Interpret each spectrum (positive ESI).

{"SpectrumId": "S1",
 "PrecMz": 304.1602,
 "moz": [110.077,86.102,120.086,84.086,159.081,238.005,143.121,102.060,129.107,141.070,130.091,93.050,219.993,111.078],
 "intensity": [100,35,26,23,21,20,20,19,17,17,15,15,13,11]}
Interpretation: No confident formula. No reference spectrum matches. RT 0.9 min.

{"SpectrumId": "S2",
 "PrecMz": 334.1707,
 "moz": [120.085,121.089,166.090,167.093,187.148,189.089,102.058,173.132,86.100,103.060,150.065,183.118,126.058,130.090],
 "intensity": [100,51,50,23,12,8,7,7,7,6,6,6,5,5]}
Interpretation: Candidate ion formulas, none certain: C15H28NO5S+ 0.19. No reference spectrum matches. RT 1.0 min.

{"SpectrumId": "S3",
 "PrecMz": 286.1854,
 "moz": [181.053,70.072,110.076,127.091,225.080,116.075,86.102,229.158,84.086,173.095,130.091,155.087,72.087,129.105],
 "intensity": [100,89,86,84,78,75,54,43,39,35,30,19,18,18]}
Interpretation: No confident formula. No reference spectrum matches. RT 2.8 min.

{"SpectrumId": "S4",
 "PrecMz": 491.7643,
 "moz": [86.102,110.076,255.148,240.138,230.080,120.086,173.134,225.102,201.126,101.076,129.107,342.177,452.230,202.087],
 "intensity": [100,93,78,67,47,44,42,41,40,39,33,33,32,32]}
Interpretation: No confident formula. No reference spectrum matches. RT 3.0 min.

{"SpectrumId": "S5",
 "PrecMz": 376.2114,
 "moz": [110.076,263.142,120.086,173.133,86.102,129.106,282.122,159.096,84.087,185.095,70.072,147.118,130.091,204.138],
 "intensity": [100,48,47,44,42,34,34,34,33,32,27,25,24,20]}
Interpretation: Neutral losses: C8H13NO5 to 173.133. No confident formula. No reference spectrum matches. RT 3.2 min.

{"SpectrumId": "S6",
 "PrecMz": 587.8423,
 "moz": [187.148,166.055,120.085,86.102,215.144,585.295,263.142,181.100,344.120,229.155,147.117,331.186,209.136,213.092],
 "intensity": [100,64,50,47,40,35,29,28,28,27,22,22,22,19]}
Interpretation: No confident formula. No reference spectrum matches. RT 3.9 min.

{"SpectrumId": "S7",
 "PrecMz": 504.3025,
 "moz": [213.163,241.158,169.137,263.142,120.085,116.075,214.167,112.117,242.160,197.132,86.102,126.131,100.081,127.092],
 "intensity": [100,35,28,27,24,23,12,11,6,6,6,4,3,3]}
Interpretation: Ion formula probably C25H46NO7S+. RT 4.3 min.
Fragment ions: 241.158: C17H21O+ | 213.163: C16H21+ | 197.132: C15H17+ | 120.085: C5H14NS+

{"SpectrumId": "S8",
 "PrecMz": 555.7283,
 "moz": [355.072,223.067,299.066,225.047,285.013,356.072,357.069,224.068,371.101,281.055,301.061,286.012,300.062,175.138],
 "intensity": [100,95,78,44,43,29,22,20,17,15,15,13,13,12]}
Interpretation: Likely siloxane background ion. RT 8.6 min.

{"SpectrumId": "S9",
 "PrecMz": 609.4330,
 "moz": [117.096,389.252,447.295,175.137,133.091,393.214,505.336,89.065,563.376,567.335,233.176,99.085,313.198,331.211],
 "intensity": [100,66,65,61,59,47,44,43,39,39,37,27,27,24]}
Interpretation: No confident formula. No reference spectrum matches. RT 8.9 min.

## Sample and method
Organism: Mus musculus
MS platform: impact
Study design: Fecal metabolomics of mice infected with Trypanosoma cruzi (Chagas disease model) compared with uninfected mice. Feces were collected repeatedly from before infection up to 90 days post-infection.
Treatment: Trypanosoma cruzi infection (CL+Luc)
Time: day 0 post-infection
Extract: 50% methanol
Latitude and longitude as deposited: 32.84 N, 117.26 W
Infection phase: pre
Method: LC-MS C18 positive ESI, maXis Impact
Material: feces
Health: Chagas disease (infected)
